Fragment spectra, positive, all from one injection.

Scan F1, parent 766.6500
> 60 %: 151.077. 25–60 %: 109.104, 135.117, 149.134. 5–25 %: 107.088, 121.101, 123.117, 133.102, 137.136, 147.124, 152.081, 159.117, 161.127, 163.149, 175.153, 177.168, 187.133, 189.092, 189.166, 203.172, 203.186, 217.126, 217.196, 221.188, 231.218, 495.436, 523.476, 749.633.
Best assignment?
Best ion formula, uncertain: C53H84NO2+. A better scan would help confirm this. Much of the strong signal is not assigned to this ion. tR 8.1 min. Collision energy 20.

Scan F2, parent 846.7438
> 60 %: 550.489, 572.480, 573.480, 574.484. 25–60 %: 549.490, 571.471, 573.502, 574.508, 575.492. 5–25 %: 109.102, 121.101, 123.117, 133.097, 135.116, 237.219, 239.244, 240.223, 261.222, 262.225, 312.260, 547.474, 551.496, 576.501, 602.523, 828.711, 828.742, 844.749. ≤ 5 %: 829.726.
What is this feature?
The ion is C53H98NO6+. Class: Glycerolipids. What was isolated is the M+2 isotope of that ion. tR 8.0 min. Collision energy 20.

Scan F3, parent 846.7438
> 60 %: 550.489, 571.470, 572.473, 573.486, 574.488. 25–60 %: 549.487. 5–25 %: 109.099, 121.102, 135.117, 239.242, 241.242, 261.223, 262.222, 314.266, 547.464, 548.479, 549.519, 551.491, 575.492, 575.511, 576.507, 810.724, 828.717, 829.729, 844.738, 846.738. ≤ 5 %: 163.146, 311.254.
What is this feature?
The ion is C53H98NO6+. What was isolated is the M+2 isotope of that ion. tR 8.0 min. Collision energy 20.

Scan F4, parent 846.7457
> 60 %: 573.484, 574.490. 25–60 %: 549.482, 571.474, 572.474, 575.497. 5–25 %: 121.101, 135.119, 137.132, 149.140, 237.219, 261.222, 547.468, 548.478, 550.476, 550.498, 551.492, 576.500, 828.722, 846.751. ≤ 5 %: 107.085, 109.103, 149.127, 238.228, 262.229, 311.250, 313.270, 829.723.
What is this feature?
Best ion formula, uncertain: C53H98NO6+. What was isolated is the M+2 isotope of that ion. tR 8.0 min. Collision energy 20.

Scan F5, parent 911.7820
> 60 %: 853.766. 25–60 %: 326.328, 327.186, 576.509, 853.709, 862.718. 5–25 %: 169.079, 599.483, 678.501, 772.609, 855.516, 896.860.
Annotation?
Best ion formula, uncertain: C57H103N2O6+. This ion alone may not settle the call. tR 8.1 min. Collision energy 20.

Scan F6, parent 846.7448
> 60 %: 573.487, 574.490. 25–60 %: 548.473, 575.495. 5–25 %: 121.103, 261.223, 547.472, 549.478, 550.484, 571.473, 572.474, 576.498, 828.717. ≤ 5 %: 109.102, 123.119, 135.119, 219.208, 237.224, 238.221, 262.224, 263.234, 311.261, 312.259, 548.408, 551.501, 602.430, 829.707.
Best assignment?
The ion is C53H98NO6+. What was isolated is the M+2 isotope of that ion. tR 8.0 min. Collision energy 20.

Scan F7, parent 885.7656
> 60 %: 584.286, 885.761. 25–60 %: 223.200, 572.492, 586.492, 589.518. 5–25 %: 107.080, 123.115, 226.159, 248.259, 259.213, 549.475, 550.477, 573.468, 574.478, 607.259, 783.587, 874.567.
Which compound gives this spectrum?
The ion is C55H101N2O6+. This ion alone may not settle the call. tR 8.0 min. Collision energy 20.

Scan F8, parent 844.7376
> 60 %: 549.497, 571.470 [C37H63O4+], 573.492. 25–60 %: 261.218, 547.475 [C35H63O4+], 572.480 [C37H64O4+•], 573.442 [C35H59NO5+•], 601.524, 844.734 [precursor]. 5–25 %: 121.103, 122.108, 164.150, 191.177, 246.220, 313.276, 545.454 [C35H61O4+], 548.312, 550.493, 551.500, 571.506 [C38H67O3+], 573.527 [C38H69O3+], 574.464, 574.499 [C37H66O4+•], 575.481, 602.515 [C38H68NO4+], 602.546, 827.722, 828.720 [C53H96O6+•].
Which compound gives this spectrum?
The ion is C53H98NO6+. Class: Glycerolipids. tR 8.1 min. Collision energy 20.

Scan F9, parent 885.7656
> 60 %: 175.146, 538.494, 602.513 [C38H68NO4+]. 25–60 %: 175.156, 199.086 [C12H11N2O+], 199.097 [C10H15O4+], 729.576 [C44H77N2O6+], 867.769, 868.744 [C55H98NO6+]. 5–25 %: 124.118, 124.125, 137.133 [C10H17+], 149.129 [C6H17N2O2+], 168.079, 177.162, 198.084, 230.197, 320.266, 497.442, 523.452 [C36H59O2+], 584.484, 585.457, 585.484, 600.518 [C35H70NO6+], 602.585 [C40H76NO2+], 835.804, 851.740 [C55H97NO5+•], 867.724.
Which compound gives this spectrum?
The ion is C55H101N2O6+. This ion alone may not settle the call. tR 8.0 min. Collision energy 20.

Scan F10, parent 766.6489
> 60 %: 151.076 [C9H11O2+]. 25–60 %: 109.101 [C8H13+], 123.119, 149.133 [C11H17+]. 5–25 %: 107.085 [C8H11+], 121.091, 121.102, 123.108, 133.105, 135.116 [C10H15+], 135.124, 137.134 [C10H17+], 147.115, 161.135, 163.150, 175.148 [C13H19+], 177.164 [C13H21+], 189.090, 189.165 [C14H21+], 191.105, 191.179 [C14H23+], 203.108, 215.181, 217.124, 217.195 [C16H25+], 229.123 [C15H17O2+], 495.440, 749.619 [C53H81O2+].
What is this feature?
Likely formula C53H80O2 ([M+NH4]+, ion C53H84NO2+). tR 8.1 min. Collision energy 20.
Ranked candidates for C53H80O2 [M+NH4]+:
- Plastoquinone, CC(C)=CCCC(C)=CCCC(C)=CCCC(C)=CCCC(C)=CCCC(C)=CCCC(C)=CCCC(C)=CCCC(C)=CCC1=CC(=O)C(C)=C(C)C1=O, p=0.46
- CC(C)=CCCC(C)=CCCC(C)=CCCC(C)=CCCC(C)=CCCC=C(C)CCC(C)=CCCC(C)=CCCC(C)=CCC1=CC(=O)C(C)=C(C)C1=O, p=0.04
- something else, p=0.50

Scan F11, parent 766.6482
> 60 %: 151.076 [C9H11O2+]. 25–60 %: 109.102 [C8H13+], 123.117 [C9H15+], 135.117 [C10H15+], 149.133 [C11H17+]. 5–25 %: 107.086 [C8H11+], 119.087, 121.102 [C9H13+], 123.107, 137.132 [C10H17+], 145.103, 147.118 [C11H15+], 152.080, 161.131, 163.149 [C12H19+], 175.149, 177.165 [C13H21+], 189.093, 189.164 [C14H21+], 191.107 [C12H15O2+], 191.179 [C14H23+], 203.107 [C13H15O2+], 203.182, 217.122 [C14H17O2+], 217.195 [C16H25+], 229.129, 749.624 [C53H81O2+], 766.656 [precursor].
What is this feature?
Likely formula C53H80O2 ([M+NH4]+, ion C53H84NO2+). tR 8.0 min. Collision energy 20.
Ranked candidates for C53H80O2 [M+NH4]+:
- Plastoquinone, CC(C)=CCCC(C)=CCCC(C)=CCCC(C)=CCCC(C)=CCCC(C)=CCCC(C)=CCCC(C)=CCCC(C)=CCC1=CC(=O)C(C)=C(C)C1=O, p=0.46
- CC(C)=CCCC(C)=CCCC(C)=CCCC(C)=CCCC(C)=CCCC=C(C)CCC(C)=CCCC(C)=CCCC(C)=CCC1=CC(=O)C(C)=C(C)C1=O, p=0.04
- something else, p=0.50

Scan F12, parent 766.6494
> 60 %: 151.076 [C9H11O2+]. 25–60 %: 109.101 [C8H13+], 123.118, 135.118 [C10H15+], 149.133 [C11H17+]. 5–25 %: 107.084, 121.096, 121.102 [C9H13+], 133.102 [C10H13+], 137.132 [C10H17+], 147.117 [C11H15+], 152.078, 159.111, 161.135, 163.148 [C12H19+], 165.078, 175.150, 177.164 [C13H21+], 187.142, 189.087, 189.168, 191.107 [C12H15O2+], 191.180 [C14H23+], 203.179 [C15H23+], 205.125, 217.195 [C16H25+], 229.120, 749.626 [C53H81O2+].
Best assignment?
Likely formula C53H80O2 ([M+NH4]+, ion C53H84NO2+). tR 8.0 min. Collision energy 20.
Ranked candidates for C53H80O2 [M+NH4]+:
- Plastoquinone, CC(C)=CCCC(C)=CCCC(C)=CCCC(C)=CCCC(C)=CCCC(C)=CCCC(C)=CCCC(C)=CCCC(C)=CCC1=CC(=O)C(C)=C(C)C1=O, p=0.46
- CC(C)=CCCC(C)=CCCC(C)=CCCC(C)=CCCC(C)=CCCC=C(C)CCC(C)=CCCC(C)=CCCC(C)=CCC1=CC(=O)C(C)=C(C)C1=O, p=0.04
- something else, p=0.50

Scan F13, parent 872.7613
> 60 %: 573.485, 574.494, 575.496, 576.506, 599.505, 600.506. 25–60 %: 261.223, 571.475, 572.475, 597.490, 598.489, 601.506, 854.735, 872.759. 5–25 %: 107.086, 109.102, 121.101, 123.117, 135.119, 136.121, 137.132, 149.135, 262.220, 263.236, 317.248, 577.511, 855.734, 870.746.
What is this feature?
The ion is C55H100NO6+. Class: Glycerolipids. What was isolated is the M+2 isotope of that ion. tR 8.1 min. Collision energy 20.

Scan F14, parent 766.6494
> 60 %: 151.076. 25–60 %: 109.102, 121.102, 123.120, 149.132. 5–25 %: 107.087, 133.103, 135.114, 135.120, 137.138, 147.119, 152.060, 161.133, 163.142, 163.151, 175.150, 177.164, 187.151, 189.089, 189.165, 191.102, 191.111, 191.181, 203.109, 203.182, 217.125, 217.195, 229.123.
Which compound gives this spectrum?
Low-mass fragments fit 161.133 C12H17+, 151.076 C9H11O2+, 149.132 C11H17+, 121.102 C9H13+, 109.102 C8H13+. tR 8.0 min. Collision energy 20.

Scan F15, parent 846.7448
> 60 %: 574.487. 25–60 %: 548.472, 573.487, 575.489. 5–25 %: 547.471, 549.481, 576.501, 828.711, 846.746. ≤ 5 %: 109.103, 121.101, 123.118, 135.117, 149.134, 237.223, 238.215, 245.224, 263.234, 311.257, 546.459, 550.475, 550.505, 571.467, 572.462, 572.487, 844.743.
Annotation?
The ion is C53H98NO6+. What was isolated is the M+2 isotope of that ion. tR 8.0 min. Collision energy 20.

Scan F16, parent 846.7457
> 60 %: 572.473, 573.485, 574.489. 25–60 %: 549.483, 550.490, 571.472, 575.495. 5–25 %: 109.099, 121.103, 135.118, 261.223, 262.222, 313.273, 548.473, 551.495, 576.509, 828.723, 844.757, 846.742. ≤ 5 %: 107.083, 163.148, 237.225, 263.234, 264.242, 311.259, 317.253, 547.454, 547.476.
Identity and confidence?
Best ion formula, uncertain: C53H98NO6+. What was isolated is the M+2 isotope of that ion. tR 8.0 min. Collision energy 20.

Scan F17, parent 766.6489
> 60 %: 151.076 [C9H11O2+]. 25–60 %: 109.102, 121.101 [C9H13+], 123.117 [C9H15+], 135.118 [C10H15+], 149.134. 5–25 %: 107.087, 109.096, 119.088, 133.106, 137.133 [C10H17+], 147.115, 152.076, 161.133 [C12H17+], 161.140, 163.149 [C12H19+], 175.147, 177.164 [C13H21+], 187.152, 189.090 [C12H13O2+], 189.166, 191.108, 191.178 [C14H23+], 203.110, 203.180 [C15H23+], 217.120, 255.212 [C19H27+], 749.614.
Annotation?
Likely formula C53H80O2 ([M+NH4]+, ion C53H84NO2+). tR 8.1 min. Collision energy 20.
Ranked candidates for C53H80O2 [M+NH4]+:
- Plastoquinone, CC(C)=CCCC(C)=CCCC(C)=CCCC(C)=CCCC(C)=CCCC(C)=CCCC(C)=CCCC(C)=CCCC(C)=CCC1=CC(=O)C(C)=C(C)C1=O, p=0.46
- CC(C)=CCCC(C)=CCCC(C)=CCCC(C)=CCCC(C)=CCCC=C(C)CCC(C)=CCCC(C)=CCCC(C)=CCC1=CC(=O)C(C)=C(C)C1=O, p=0.04
- something else, p=0.50

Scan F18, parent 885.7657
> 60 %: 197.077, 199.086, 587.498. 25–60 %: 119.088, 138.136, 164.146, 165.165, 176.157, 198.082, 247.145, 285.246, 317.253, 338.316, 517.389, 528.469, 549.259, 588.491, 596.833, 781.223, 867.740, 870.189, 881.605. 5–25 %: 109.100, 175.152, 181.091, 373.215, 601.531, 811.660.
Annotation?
The ion is C55H101N2O6+. This ion alone may not settle the call. tR 8.0 min. Collision energy 20.

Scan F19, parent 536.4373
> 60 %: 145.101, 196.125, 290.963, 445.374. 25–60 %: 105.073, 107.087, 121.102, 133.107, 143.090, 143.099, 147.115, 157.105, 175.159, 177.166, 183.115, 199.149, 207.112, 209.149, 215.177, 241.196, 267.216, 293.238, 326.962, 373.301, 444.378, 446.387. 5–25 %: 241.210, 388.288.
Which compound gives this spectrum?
Neutral losses: C3H9NO2 to 445.374. Low-mass fragments fit 145.101 C11H13+, 121.102 C9H13+. tR 8.0 min. Collision energy 20.

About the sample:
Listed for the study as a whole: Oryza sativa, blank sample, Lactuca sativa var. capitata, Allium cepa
Instrument: Waters Xevo G2 Q-Tof
Run details: organism: Persea americana; tissue: pericarp
Dataset: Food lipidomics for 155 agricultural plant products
